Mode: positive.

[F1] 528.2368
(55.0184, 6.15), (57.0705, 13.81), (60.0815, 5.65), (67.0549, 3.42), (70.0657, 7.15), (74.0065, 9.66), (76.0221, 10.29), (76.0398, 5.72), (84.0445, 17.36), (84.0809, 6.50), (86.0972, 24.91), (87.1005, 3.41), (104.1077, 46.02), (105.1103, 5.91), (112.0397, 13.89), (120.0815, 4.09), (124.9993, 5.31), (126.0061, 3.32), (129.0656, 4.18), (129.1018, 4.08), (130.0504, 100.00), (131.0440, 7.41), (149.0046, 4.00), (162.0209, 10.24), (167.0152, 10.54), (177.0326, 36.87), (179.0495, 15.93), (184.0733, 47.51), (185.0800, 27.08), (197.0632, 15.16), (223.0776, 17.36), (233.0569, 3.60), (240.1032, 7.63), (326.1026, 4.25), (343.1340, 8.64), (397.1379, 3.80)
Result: Small ions: 130.0504 C5H8NO3+, 112.0397 C5H6NO2+, 104.1077 C5H14NO+, 86.0972 C5H12N+, 84.0809 C5H10N+, 84.0445 C4H6NO+, 76.0398 C2H6NO2+, 70.0657 C4H8N+, 60.0815 C3H10N+, 57.0705 C4H9+, 55.0184 C3H3O+. Possible markers: 104.1077 (choline), 84.0445 (glutamate or glutamine fragment). Candidate ion formulas, none certain: C24H38N3O8S+ (score 0.18, explains 93%).

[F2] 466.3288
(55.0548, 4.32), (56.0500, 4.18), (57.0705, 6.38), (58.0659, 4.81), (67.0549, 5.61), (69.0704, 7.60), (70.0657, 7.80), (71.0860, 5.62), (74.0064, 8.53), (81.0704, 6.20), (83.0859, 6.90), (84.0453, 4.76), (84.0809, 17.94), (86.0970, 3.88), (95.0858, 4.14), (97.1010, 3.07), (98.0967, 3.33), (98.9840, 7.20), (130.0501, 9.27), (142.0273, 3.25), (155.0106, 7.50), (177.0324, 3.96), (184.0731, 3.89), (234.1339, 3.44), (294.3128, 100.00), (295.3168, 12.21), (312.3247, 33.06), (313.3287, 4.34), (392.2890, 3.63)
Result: The ion is C23H49NO6P+.

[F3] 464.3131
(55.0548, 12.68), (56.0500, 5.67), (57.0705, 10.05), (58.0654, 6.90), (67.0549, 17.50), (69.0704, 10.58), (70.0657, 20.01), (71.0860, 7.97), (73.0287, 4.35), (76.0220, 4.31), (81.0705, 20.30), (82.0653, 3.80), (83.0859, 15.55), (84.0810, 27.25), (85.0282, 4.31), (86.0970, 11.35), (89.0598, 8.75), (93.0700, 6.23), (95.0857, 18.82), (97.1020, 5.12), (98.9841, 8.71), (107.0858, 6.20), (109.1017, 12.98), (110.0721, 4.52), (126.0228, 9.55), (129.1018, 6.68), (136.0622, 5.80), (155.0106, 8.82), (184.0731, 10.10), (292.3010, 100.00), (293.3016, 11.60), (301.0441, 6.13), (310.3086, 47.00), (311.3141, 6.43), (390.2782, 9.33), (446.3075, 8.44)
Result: Likely the lipid LPE O-18:2 (C23H46NO6P, [M+H]+).
Fragment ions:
390.2782 = C20H41NO4P+ (loss of C3H6O2)
292.3010 = C20H38N+ (loss of C3H9O6P)
184.0731 = C5H15NO4P+
155.0106 = C3H8O5P+
109.1017 = C8H13+
107.0858 = C8H11+
98.9841 = H4O4P+
97.1020 = C7H13+
95.0857 = C7H11+
93.0700 = C7H9+
86.0970 = C5H12N+
85.0282 = C4H5O2+
84.0810 = C5H10N+
83.0859 = C6H11+
81.0705 = C6H9+
73.0287 = C3H5O2+
71.0860 = C5H11+
70.0657 = C4H8N+
69.0704 = C5H9+
67.0549 = C5H7+
58.0654 = C3H8N+
57.0705 = C4H9+
56.0500 = C3H6N+
55.0548 = C4H7+

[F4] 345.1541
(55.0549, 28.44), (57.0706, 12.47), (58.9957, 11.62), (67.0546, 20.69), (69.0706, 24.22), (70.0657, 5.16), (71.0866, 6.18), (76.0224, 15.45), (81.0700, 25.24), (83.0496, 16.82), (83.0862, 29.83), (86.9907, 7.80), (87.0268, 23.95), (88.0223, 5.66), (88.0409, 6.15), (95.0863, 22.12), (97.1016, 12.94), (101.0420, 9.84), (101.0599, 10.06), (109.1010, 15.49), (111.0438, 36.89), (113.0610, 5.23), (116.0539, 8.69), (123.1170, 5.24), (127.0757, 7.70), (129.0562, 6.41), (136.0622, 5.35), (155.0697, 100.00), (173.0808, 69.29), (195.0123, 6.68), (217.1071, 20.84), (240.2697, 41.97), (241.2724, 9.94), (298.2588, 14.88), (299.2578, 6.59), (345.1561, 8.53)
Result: Best ion formula, uncertain: C16H25O8+.
Fragment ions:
345.1561 = C16H25O8+ precursor
217.1071 = C10H17O5+ (loss of C6H8O3)
173.0808 = C8H13O4+ (loss of C8H12O4)
127.0757 = C7H11O2+
123.1170 = C9H15+
113.0610 = C6H9O2+
111.0438 = C6H7O2+
109.1010 = C8H13+
101.0599 = C5H9O2+
97.1016 = C7H13+
95.0863 = C7H11+
83.0862 = C6H11+
83.0496 = C5H7O+
81.0700 = C6H9+
71.0866 = C5H11+
69.0706 = C5H9+
67.0546 = C5H7+
57.0706 = C4H9+
55.0549 = C4H7+

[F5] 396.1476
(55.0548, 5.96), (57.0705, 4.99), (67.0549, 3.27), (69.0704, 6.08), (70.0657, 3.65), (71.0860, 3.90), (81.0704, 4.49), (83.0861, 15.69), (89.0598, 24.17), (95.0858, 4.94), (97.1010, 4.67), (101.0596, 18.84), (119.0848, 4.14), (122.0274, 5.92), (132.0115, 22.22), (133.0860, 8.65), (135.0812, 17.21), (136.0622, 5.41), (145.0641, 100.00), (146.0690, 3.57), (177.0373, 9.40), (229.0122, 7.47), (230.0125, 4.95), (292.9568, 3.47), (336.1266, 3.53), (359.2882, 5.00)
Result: Small ions: 136.0622 C5H6N5+, 135.0812 C9H11O+, 133.0860 C6H13O3+, 89.0598 C4H9O2+, 83.0861 C6H11+, 69.0704 C5H9+, 55.0548 C4H7+. Possible markers: 89.0598 (polyethylene glycol unit).

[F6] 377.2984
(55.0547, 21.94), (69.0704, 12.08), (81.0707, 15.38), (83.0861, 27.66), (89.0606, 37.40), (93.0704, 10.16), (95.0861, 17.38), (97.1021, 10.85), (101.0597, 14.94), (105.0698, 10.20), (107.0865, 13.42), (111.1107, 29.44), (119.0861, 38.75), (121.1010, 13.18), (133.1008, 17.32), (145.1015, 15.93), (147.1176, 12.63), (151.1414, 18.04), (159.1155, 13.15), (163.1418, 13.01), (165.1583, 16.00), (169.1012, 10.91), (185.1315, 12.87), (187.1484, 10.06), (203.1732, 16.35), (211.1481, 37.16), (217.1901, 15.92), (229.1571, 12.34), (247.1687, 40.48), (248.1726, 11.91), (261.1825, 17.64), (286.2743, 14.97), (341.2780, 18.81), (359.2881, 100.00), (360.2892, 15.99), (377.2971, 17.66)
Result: Precursor loses 2 H2O to 341.2780. Small ions: 147.1176 C11H15+, 145.1015 C11H13+, 119.0861 C9H11+, 107.0865 C8H11+, 105.0698 C8H9+, 101.0597 C5H9O2+, 97.1021 C7H13+, 95.0861 C7H11+, 93.0704 C7H9+, 89.0606 C4H9O2+, 83.0861 C6H11+, 81.0707 C6H9+, 69.0704 C5H9+, 55.0547 C4H7+. Possible markers: 89.0606 (polyethylene glycol unit).

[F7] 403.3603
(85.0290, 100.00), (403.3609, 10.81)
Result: Small ions: 85.0290 C4H5O2+. Candidate ion formulas, none certain: C24H51O2S+ (score 0.26, explains 86%).

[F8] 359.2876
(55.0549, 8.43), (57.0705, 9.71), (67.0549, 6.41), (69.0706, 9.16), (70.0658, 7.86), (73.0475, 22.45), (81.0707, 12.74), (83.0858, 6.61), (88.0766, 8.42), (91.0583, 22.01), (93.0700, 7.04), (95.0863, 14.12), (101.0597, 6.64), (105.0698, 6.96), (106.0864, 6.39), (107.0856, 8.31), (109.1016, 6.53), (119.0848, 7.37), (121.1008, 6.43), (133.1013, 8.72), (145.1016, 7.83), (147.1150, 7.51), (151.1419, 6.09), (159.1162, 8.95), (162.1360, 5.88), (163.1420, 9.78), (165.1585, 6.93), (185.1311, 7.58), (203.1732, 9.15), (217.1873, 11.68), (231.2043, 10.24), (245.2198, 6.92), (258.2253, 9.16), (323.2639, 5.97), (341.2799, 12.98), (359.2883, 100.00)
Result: Precursor loses H2O to 341.2799. Small ions: 145.1016 C11H13+, 133.1013 C10H13+, 109.1016 C8H13+, 107.0856 C8H11+, 106.0864 C4H12NO2+, 105.0698 C8H9+, 95.0863 C7H11+, 93.0700 C7H9+, 88.0766 C4H10NO+, 83.0858 C6H11+, 81.0707 C6H9+, 70.0658 C4H8N+, 69.0706 C5H9+, 67.0549 C5H7+, 57.0705 C4H9+, 55.0549 C4H7+. Possible markers: 70.0658 (proline immonium).

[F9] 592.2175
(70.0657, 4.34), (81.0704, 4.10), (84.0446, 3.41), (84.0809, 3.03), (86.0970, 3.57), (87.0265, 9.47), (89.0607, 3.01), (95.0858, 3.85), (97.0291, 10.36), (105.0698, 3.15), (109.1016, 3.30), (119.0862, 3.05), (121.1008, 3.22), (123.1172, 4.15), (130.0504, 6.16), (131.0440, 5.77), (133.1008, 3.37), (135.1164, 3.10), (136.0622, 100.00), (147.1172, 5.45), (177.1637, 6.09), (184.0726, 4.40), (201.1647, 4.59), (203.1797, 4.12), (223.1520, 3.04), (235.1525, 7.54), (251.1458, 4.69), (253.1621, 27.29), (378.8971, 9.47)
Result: Small ions: 147.1172 C11H15+, 136.0622 C5H6N5+, 130.0504 C5H8NO3+, 97.0291 C5H5O2+. Possible markers: 136.0622 (protonated adenine).

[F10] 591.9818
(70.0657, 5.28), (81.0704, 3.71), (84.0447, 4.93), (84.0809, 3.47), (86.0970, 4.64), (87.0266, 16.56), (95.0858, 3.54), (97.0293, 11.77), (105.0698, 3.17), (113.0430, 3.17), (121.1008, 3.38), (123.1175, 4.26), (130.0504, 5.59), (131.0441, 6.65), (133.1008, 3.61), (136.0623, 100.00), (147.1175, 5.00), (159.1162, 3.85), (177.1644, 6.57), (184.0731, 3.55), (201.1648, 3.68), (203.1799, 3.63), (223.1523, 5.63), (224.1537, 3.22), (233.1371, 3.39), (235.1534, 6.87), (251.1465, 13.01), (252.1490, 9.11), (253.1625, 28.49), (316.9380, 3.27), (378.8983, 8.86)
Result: Small ions: 147.1175 C11H15+, 136.0623 C5H6N5+, 130.0504 C5H8NO3+, 97.0293 C5H5O2+, 70.0657 C4H8N+. Possible markers: 136.0623 (protonated adenine).

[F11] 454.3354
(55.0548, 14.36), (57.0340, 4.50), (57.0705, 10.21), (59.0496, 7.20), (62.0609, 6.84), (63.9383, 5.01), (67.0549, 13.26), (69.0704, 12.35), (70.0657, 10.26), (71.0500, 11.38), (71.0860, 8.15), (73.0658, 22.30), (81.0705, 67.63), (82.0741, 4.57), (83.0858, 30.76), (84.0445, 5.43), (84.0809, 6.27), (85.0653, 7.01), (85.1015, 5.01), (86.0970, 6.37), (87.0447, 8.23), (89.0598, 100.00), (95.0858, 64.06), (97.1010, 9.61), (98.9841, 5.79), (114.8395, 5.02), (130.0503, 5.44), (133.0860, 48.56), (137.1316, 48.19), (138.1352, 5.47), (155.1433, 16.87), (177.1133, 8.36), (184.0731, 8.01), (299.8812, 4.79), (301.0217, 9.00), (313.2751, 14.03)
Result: Small ions: 155.1433 C10H19O+, 130.0503 C5H8NO3+, 97.1010 C7H13+, 95.0858 C7H11+, 89.0598 C4H9O2+, 87.0447 C4H7O2+, 86.0970 C5H12N+, 85.1015 C6H13+, 85.0653 C5H9O+, 84.0809 C5H10N+, 84.0445 C4H6NO+, 83.0858 C6H11+, 81.0705 C6H9+, 71.0860 C5H11+, 71.0500 C4H7O+, 70.0657 C4H8N+, 69.0704 C5H9+, 67.0549 C5H7+, 62.0609 C2H8NO+, 59.0496 C3H7O+, 57.0705 C4H9+, 55.0548 C4H7+. Possible markers: 89.0598 (polyethylene glycol unit). Candidate ion formulas, none certain: C22H48NO8+ (score 0.12, explains 84%).

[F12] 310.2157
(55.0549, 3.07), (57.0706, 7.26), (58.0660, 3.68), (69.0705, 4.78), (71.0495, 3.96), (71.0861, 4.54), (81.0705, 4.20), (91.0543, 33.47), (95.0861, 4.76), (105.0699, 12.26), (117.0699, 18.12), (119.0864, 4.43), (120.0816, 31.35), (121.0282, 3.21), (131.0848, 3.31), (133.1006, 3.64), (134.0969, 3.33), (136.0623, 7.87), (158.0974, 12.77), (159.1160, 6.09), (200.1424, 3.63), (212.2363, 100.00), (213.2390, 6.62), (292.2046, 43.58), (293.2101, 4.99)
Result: C21H28NO+; most likely C21H27NO as [M+H]+. No structure assigned.

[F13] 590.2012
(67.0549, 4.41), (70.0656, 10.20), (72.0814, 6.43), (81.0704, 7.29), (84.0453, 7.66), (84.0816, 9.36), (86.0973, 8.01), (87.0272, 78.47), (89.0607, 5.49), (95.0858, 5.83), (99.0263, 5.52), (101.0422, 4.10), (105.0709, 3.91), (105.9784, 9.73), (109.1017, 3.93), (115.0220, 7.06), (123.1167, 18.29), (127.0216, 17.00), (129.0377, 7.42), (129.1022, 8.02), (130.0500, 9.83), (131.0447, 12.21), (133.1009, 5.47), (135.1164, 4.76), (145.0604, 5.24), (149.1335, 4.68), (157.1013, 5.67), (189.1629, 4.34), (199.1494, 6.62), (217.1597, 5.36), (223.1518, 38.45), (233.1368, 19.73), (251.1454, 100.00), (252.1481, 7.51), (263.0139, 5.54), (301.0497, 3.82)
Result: Small ions: 157.1013 C12H13+, 130.0500 C5H8NO3+, 95.0858 C7H11+, 89.0607 C4H9O2+, 86.0973 C5H12N+, 84.0816 C5H10N+, 84.0453 C4H6NO+, 81.0704 C6H9+, 72.0814 C4H10N+, 70.0656 C4H8N+.

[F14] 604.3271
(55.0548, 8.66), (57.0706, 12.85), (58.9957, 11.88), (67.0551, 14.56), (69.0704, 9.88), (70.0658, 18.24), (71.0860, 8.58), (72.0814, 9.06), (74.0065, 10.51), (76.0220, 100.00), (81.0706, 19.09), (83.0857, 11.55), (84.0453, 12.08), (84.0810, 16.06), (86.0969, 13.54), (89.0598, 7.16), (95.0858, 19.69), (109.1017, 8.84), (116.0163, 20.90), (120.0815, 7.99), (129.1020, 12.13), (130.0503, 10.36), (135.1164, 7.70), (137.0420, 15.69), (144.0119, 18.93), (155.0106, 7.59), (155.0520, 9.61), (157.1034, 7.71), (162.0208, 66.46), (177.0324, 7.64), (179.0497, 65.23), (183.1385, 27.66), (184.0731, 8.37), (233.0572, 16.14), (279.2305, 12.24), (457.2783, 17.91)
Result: C28H50N3O9S+; most likely C28H49N3O9S as [M+H]+. No structure assigned. Likely class: Carboxylic acids and derivatives.
Fragment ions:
457.2783 = C26H39N3O2S+•
233.0572 = C11H9N2O4+
184.0731 = C7H10N3O3+
183.1385 = C11H19O2+
144.0119 = C5H6NO2S+
137.0420 = C8H9S+
135.1164 = C10H15+
130.0503 = C5H8NO3+
129.1020 = C6H13N2O+
120.0815 = C8H10N+
116.0163 = C4H6NOS+
109.1017 = C8H13+
95.0858 = C7H11+
89.0598 = C4H9O2+
86.0969 = C5H12N+
84.0810 = C5H10N+
84.0453 = C4H6NO+
83.0857 = C6H11+
81.0706 = C6H9+
76.0220 = C2H6NS+
74.0065 = C2H4NS+
72.0814 = C4H10N+
71.0860 = C5H11+
70.0658 = C4H8N+
69.0704 = C5H9+
67.0551 = C5H7+
58.9957 = C2H3S+
57.0706 = C4H9+
55.0548 = C4H7+

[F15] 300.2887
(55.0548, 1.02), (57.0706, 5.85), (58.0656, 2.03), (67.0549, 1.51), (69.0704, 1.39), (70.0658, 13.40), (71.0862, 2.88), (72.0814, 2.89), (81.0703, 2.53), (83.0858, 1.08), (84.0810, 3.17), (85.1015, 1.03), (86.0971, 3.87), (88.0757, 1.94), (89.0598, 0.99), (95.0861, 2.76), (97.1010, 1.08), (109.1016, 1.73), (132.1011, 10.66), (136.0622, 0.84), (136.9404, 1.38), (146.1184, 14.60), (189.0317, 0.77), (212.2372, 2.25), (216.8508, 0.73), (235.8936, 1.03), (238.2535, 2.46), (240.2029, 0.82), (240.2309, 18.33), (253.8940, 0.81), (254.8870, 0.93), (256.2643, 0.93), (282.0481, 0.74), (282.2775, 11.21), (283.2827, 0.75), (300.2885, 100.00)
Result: Small ions: 146.1184 C7H16NO2+, 97.1010 C7H13+, 95.0861 C7H11+, 89.0598 C4H9O2+, 88.0757 C4H10NO+, 86.0971 C5H12N+, 85.1015 C6H13+, 84.0810 C5H10N+, 83.0858 C6H11+, 81.0703 C6H9+, 72.0814 C4H10N+, 71.0862 C5H11+, 70.0658 C4H8N+, 69.0704 C5H9+, 67.0549 C5H7+, 58.0656 C3H8N+, 57.0706 C4H9+, 55.0548 C4H7+. Possible markers: 86.0971 (leucine or isoleucine immonium), 84.0810 (lysine or pipecolate immonium), 70.0658 (proline immonium).

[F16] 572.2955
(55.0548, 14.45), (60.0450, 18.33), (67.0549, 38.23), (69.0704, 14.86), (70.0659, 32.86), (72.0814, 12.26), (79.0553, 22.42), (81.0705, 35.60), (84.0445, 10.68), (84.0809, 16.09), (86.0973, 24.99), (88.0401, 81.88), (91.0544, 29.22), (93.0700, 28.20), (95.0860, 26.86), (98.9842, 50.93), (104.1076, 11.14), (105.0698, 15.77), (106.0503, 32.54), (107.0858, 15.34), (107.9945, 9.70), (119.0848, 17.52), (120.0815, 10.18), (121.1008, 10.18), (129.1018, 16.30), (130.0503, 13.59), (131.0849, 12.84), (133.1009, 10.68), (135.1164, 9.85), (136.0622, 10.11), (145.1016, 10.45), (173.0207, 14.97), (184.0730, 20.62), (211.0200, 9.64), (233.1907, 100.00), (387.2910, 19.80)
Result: Tentatively the lipid LPS 22:5 (C28H46NO9P, [M+H]+).
Fragment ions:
387.2910 = C25H39O3+ (loss of C3H8NO6P)
233.1907 = C16H25O+
184.0730 = C9H12O4+•
173.0207 = C3H10O6P+
145.1016 = C11H13+
135.1164 = C10H15+
133.1009 = C10H13+
130.0503 = C5H8NO3+
121.1008 = C9H13+
120.0815 = C8H10N+
107.0858 = C8H11+
106.0503 = C3H8NO3+
105.0698 = C8H9+
104.1076 = C5H14NO+
98.9842 = H4O4P+
95.0860 = C7H11+
93.0700 = C7H9+
91.0544 = C7H7+
88.0401 = C3H6NO2+
86.0973 = C5H12N+
84.0809 = C5H10N+
84.0445 = C4H6NO+
81.0705 = C6H9+
79.0553 = C6H7+
72.0814 = C4H10N+
70.0659 = C4H8N+
69.0704 = C5H9+
67.0549 = C5H7+
60.0450 = C2H6NO+
55.0548 = C4H7+

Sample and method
Source given for the study: Rattus norvegicus
Acquired on: Thermo Q Exactive HF-X Orbitrap
This injection: method: positive ion mode, reversed phase HSS T3; material: Rat H9C2 cell line; chromatography: Reversed phase; ACQUITY UPLC HSS T3 (100 x 2.1mm,1.8um)
Data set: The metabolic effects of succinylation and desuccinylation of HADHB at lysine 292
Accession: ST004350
